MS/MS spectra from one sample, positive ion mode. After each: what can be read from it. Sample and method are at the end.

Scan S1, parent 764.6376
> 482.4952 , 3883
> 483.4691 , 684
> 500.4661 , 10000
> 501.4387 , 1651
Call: Tentatively the lipid HexCer 40:2;O2 (C46H87NO8, [M+H-H2O]+). (p = 0.61). Retention time: 21.7 min.

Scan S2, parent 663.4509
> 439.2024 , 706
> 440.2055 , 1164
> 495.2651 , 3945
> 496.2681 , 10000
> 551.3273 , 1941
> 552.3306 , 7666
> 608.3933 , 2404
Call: Assigned ions: 551.3273 C34H48O4P+, 495.2651 C30H40O4P+, 439.2024 C26H32O4P+. Composition C42H64O4P+; not identified further. Some main peaks are unassigned, so the spectrum may be mixed. Retention time: 21.6 min.

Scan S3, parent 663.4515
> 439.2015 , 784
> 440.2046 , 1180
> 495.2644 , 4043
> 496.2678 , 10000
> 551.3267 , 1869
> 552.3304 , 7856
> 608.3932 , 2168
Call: Fragments: 551.3267 C34H48O4P+, 495.2644 C30H40O4P+. Composition C42H64O4P+; not identified further. Some main peaks are unassigned, so the spectrum may be mixed. Retention time: 21.8 min.

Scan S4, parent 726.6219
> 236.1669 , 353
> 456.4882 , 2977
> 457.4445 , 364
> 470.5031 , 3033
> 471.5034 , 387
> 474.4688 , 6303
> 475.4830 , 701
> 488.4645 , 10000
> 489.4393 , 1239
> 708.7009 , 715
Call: Composition C43H84NO7+; not identified further. A better scan would help confirm this. Retention time: 21.9 min.

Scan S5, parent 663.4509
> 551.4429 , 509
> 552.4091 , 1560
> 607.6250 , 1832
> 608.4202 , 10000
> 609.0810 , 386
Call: Composition C42H64O4P+; not identified further. A better scan would help confirm this. Retention time: 21.7 min.

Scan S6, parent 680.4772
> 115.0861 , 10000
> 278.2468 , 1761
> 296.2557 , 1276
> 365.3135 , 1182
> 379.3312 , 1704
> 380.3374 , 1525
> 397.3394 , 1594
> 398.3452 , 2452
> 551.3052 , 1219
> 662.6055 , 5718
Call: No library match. No confident formula. Low-mass fragments fit 115.0861 C5H11N2O+. Retention time: 21.7 min.

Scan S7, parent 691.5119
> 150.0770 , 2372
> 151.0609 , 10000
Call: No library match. No confident formula. Low-mass fragments fit 151.0609 C6H7N4O+, 150.0770 C6H8N5+. Retention time: 21.8 min.

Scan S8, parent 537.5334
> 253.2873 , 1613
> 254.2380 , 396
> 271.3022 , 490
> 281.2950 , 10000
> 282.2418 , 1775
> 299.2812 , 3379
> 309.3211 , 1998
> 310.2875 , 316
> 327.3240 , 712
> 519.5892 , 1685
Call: Main product ions: 282.2418 C17H32NO2+, 281.2950 C18H37N2+. Tentative composition C34H69N2O2+. (p = 0.78). Retention time: 21.8 min.

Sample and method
Source given for the study: soil microbial community
Mass spectrometer: LTQ Orbitrap Velos Pro
Preparation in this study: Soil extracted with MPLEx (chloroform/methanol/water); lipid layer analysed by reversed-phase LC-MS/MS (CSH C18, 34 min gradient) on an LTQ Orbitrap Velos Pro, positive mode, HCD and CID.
Material: arid grassland soil
Treatment: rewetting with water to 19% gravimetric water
Method: LC-MS/MS positive mode, reversed-phase lipidomics
Time: 90 min after wet-up
Data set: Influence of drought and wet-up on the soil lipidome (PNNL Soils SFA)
Keywords: soil lipidomics, drought, wet-up
MassIVE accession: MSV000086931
